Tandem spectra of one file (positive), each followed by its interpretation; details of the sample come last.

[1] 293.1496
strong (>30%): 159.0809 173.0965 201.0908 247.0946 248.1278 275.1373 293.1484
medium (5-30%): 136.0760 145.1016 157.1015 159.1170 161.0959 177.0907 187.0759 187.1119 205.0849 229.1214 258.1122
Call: Precursor loses H2O + NH3 to 258.1122, CH3NO to 248.1278. By mass alone: 159.1170 C12H15+, 157.1015 C12H13+, 145.1016 C11H13+, 136.0760 C8H10NO+. No confident formula. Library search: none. tR 3.4 min.

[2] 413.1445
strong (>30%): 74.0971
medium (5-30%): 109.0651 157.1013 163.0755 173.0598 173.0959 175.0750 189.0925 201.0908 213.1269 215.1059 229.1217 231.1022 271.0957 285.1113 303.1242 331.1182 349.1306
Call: Ion formula C19H25O10+; adduct and structure open. This scan alone may not settle the call. Much of the strong signal is not assigned to this ion. tR 3.5 min.

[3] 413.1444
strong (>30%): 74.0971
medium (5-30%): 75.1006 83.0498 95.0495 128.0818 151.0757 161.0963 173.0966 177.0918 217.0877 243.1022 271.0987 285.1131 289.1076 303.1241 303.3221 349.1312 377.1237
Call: Likely formula C19H24O10 ([M+H]+, ion C19H25O10+). tR 3.6 min.

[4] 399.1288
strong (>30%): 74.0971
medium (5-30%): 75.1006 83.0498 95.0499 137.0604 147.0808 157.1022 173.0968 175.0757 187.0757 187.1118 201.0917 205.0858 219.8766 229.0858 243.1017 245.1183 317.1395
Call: Tentative composition C18H23O10+. This scan alone may not settle the call. tR 3.6 min.
Fragment ions: m/z 245.1183 C15H17O3+; m/z 243.1017 C15H15O3+; m/z 229.0858 C14H13O3+; m/z 205.0858 C12H13O3+; m/z 201.0917 C13H13O2+; m/z 187.1118 C13H15O+; m/z 187.0757 C12H11O2+; m/z 175.0757 C11H11O2+; m/z 173.0968 C12H13O+; m/z 157.1022 C12H13+; m/z 147.0808 C10H11O+; m/z 137.0604 C8H9O2+; m/z 95.0499 C6H7O+; m/z 83.0498 C5H7O+

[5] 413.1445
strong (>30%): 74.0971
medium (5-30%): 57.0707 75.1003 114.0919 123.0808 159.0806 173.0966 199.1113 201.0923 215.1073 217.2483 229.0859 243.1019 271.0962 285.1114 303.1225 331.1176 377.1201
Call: Ion formula C19H25O10+; adduct and structure open. This scan alone may not settle the call. Much of the strong signal is not assigned to this ion. tR 3.7 min.

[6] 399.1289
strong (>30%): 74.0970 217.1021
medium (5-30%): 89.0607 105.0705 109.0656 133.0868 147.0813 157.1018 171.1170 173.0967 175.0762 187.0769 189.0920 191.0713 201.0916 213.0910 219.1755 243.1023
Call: Tentative composition C18H23O10+. This scan alone may not settle the call. tR 3.7 min.
Fragment ions: m/z 243.1023 C15H15O3+; m/z 217.1021 C17H13+; m/z 213.0910 C14H13O2+; m/z 201.0916 C13H13O2+; m/z 191.0713 C11H11O3+; m/z 189.0920 C12H13O2+; m/z 187.0769 C12H11O2+; m/z 175.0762 C11H11O2+; m/z 173.0967 C12H13O+; m/z 171.1170 C13H15+; m/z 157.1018 C12H13+; m/z 147.0813 C10H11O+; m/z 133.0868 C6H13O3+; m/z 109.0656 C7H9O+; m/z 105.0705 C8H9+; m/z 89.0607 C4H9O2+

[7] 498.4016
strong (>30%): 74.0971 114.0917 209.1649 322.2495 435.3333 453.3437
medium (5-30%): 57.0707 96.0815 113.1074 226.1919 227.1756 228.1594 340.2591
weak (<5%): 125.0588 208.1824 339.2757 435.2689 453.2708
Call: By mass alone: 114.0917 C6H12NO+, 113.1074 C6H13N2+, 96.0815 C6H10N+, 74.0971 C4H12N+. Formula candidates: C26H52N5O4+ 0.25. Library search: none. tR 3.8 min.

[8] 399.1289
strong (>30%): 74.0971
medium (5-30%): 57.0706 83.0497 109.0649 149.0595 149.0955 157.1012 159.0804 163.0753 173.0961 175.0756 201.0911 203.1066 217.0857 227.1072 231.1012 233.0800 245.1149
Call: Likely formula C18H22O10 ([M+H]+, ion C18H23O10+). This scan alone may not settle the call. tR 3.8 min.
Fragment ions: m/z 227.1072 C15H15O2+; m/z 217.0857 C13H13O3+; m/z 203.1066 C13H15O2+; m/z 201.0911 C13H13O2+; m/z 175.0756 C11H11O2+; m/z 173.0961 C12H13O+; m/z 163.0753 C10H11O2+; m/z 159.0804 C11H11O+; m/z 157.1012 C12H13+; m/z 149.0595 C9H9O2+; m/z 109.0649 C7H9O+; m/z 83.0497 C5H7O+; m/z 57.0706 C4H9+

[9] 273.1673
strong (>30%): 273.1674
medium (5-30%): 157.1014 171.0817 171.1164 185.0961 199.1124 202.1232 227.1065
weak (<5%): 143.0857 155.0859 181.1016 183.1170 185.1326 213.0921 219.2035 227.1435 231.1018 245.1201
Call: Tentative composition C12H26NaO5+. Another ion of the same compound would help confirm this. tR 3.9 min.

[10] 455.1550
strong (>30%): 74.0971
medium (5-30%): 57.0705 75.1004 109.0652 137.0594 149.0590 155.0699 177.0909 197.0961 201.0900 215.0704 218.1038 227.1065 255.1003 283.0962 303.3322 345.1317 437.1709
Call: Tentative composition C21H27O11+. Another ion of the same compound would help confirm this. Much of the strong signal is not assigned to this ion. tR 3.9 min.

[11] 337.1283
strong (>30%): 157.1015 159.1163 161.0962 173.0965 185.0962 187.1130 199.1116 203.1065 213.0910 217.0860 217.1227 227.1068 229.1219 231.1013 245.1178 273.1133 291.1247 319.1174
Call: Likely formula C17H20O7 ([M+H]+, ion C17H21O7+). tR 3.9 min.
Fragment ions: m/z 291.1247 C16H19O5+ (CH2O2 lost); m/z 273.1133 C16H17O4+ (CH2O2 + H2O lost); m/z 245.1178 C15H17O3+ (C2H4O4 lost); m/z 227.1068 C15H15O2+; m/z 217.1227 C14H17O2+; m/z 217.0860 C13H13O3+; m/z 213.0910 C14H13O2+; m/z 203.1065 C13H15O2+; m/z 199.1116 C14H15O+; m/z 187.1130 C13H15O+; m/z 185.0962 C13H13O+; m/z 173.0965 C12H13O+; m/z 161.0962 C11H13O+; m/z 157.1015 C12H13+

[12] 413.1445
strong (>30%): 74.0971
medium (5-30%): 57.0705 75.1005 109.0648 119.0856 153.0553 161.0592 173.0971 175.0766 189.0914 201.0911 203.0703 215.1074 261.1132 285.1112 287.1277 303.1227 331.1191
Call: Tentative composition C19H25O10+. Much of the strong signal is not assigned to this ion. tR 3.9 min.

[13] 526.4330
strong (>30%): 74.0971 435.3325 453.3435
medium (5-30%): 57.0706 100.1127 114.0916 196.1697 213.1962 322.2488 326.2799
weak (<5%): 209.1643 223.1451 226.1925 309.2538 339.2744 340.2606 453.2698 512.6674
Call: By mass alone: 114.0916 C6H12NO+, 100.1127 C6H14N+, 74.0971 C4H12N+. No confident formula. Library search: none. tR 4.0 min.

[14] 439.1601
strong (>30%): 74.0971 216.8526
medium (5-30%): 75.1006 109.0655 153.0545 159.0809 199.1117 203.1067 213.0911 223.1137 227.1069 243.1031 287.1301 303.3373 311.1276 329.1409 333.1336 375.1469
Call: Tentative composition C21H27O10+. tR 4.0 min.

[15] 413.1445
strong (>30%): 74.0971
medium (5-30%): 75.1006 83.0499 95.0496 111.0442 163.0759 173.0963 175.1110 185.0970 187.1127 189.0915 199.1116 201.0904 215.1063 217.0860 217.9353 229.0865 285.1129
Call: Tentative composition C19H25O10+. tR 4.0 min.
Fragment ions: m/z 285.1129 C17H17O4+; m/z 229.0865 C14H13O3+; m/z 217.0860 C13H13O3+; m/z 199.1116 C14H15O+; m/z 189.0915 C12H13O2+; m/z 187.1127 C13H15O+; m/z 185.0970 C13H13O+; m/z 173.0963 C12H13O+; m/z 163.0759 C10H11O2+; m/z 111.0442 C6H7O2+; m/z 95.0496 C6H7O+; m/z 83.0499 C5H7O+

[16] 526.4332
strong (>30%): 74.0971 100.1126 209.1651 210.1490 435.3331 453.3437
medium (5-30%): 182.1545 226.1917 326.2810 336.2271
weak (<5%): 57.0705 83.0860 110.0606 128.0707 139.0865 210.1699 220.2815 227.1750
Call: By mass alone: 100.1126 C6H14N+, 74.0971 C4H12N+. No confident formula. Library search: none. tR 4.1 min.

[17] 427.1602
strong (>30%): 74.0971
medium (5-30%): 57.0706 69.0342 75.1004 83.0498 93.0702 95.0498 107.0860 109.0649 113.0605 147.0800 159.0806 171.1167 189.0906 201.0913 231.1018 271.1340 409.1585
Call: Tentative composition C20H27O10+. Another ion of the same compound would help confirm this. Much of the strong signal is not assigned to this ion. tR 4.1 min.

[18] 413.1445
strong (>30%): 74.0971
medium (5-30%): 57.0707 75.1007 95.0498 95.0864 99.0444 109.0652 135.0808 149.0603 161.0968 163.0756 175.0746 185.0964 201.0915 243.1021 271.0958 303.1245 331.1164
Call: Likely formula C19H24O10 ([M+H]+, ion C19H25O10+). This scan alone may not settle the call. tR 4.1 min.
Fragment ions: m/z 303.1245 C17H19O5+; m/z 243.1021 C15H15O3+; m/z 201.0915 C13H13O2+; m/z 185.0964 C13H13O+; m/z 163.0756 C10H11O2+; m/z 161.0968 C11H13O+; m/z 149.0603 C9H9O2+; m/z 135.0808 C9H11O+; m/z 109.0652 C7H9O+; m/z 99.0444 C5H7O2+; m/z 95.0864 C7H11+; m/z 95.0498 C6H7O+; m/z 57.0707 C4H9+

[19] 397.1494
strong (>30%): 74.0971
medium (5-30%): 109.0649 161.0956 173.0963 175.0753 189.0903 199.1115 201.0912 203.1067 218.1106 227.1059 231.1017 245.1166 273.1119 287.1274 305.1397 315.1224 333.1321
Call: Likely formula C19H24O9 ([M+H]+, ion C19H25O9+). tR 4.1 min.
Fragment ions: m/z 305.1397 C17H21O5+ (C2H4O4 lost); m/z 231.1017 C14H15O3+; m/z 218.1106 C17H14+•; m/z 203.1067 C13H15O2+; m/z 201.0912 C13H13O2+; m/z 199.1115 C14H15O+; m/z 175.0753 C11H11O2+; m/z 173.0963 C12H13O+; m/z 109.0649 C7H9O+

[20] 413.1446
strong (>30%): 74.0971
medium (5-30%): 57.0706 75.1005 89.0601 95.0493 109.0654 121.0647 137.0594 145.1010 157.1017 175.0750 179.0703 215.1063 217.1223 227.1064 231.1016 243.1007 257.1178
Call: Tentative composition C19H25O10+. tR 4.3 min.

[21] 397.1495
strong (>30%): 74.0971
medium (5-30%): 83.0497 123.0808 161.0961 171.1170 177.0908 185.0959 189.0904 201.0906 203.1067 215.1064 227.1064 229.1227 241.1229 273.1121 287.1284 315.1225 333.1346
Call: Likely formula C19H24O9 ([M+H]+, ion C19H25O9+). tR 4.4 min.
Fragment ions: m/z 333.1346 C18H21O6+ (CH2O2 + H2O lost); m/z 287.1284 C17H19O4+; m/z 241.1229 C16H17O2+; m/z 229.1227 C15H17O2+; m/z 215.1064 C14H15O2+; m/z 203.1067 C13H15O2+; m/z 185.0959 C13H13O+; m/z 177.0908 C11H13O2+; m/z 171.1170 C13H15+; m/z 161.0961 C11H13O+; m/z 123.0808 C8H11O+; m/z 83.0497 C5H7O+

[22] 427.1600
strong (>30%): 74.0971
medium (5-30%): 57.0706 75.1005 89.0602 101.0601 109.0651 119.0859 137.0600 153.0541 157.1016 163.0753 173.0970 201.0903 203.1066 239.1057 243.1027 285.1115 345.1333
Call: Tentative composition C20H27O10+. Another ion of the same compound would help confirm this. Much of the strong signal is not assigned to this ion. tR 4.4 min.

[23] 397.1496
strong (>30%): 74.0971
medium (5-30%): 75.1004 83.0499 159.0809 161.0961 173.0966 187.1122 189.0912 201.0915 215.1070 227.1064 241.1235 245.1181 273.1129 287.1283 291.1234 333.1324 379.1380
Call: Likely formula C19H24O9 ([M+H]+, ion C19H25O9+). tR 4.5 min.
Fragment ions: m/z 291.1234 C16H19O5+; m/z 287.1283 C17H19O4+; m/z 273.1129 C16H17O4+; m/z 245.1181 C15H17O3+; m/z 241.1235 C16H17O2+; m/z 215.1070 C14H15O2+; m/z 201.0915 C13H13O2+; m/z 189.0912 C12H13O2+; m/z 187.1122 C13H15O+; m/z 173.0966 C12H13O+; m/z 161.0961 C11H13O+; m/z 159.0809 C11H11O+; m/z 83.0499 C5H7O+

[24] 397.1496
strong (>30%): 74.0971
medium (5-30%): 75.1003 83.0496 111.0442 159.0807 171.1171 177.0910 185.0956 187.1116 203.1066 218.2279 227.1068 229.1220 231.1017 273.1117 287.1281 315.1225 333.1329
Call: Likely formula C19H24O9 ([M+H]+, ion C19H25O9+). tR 4.6 min.
Fragment ions: m/z 287.1281 C17H19O4+; m/z 231.1017 C14H15O3+; m/z 227.1068 C15H15O2+; m/z 203.1066 C13H15O2+; m/z 187.1116 C13H15O+; m/z 177.0910 C11H13O2+; m/z 171.1171 C13H15+; m/z 159.0807 C11H11O+; m/z 111.0442 C6H7O2+; m/z 83.0496 C5H7O+

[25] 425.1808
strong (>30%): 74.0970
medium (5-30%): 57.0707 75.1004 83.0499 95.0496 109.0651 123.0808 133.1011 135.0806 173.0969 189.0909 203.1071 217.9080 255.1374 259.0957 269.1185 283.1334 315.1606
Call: Tentative composition C21H29O9+. tR 4.7 min.
Fragment ions: m/z 315.1606 C19H23O4+; m/z 283.1334 C18H19O3+; m/z 203.1071 C13H15O2+; m/z 189.0909 C12H13O2+; m/z 173.0969 C12H13O+; m/z 135.0806 C9H11O+; m/z 133.1011 C10H13+; m/z 123.0808 C8H11O+; m/z 109.0651 C7H9O+; m/z 95.0496 C6H7O+; m/z 83.0499 C5H7O+; m/z 57.0707 C4H9+

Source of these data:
Source given for the study: environmental samples
Acquired on: Q Exactive HF
Preparation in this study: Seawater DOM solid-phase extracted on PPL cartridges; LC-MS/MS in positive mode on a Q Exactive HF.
Sample: material: seawater dissolved organic matter; extract: PPL solid-phase extraction; method: LC-MS/MS positive mode, Q Exactive HF; setting: incubation experiment E3
Study: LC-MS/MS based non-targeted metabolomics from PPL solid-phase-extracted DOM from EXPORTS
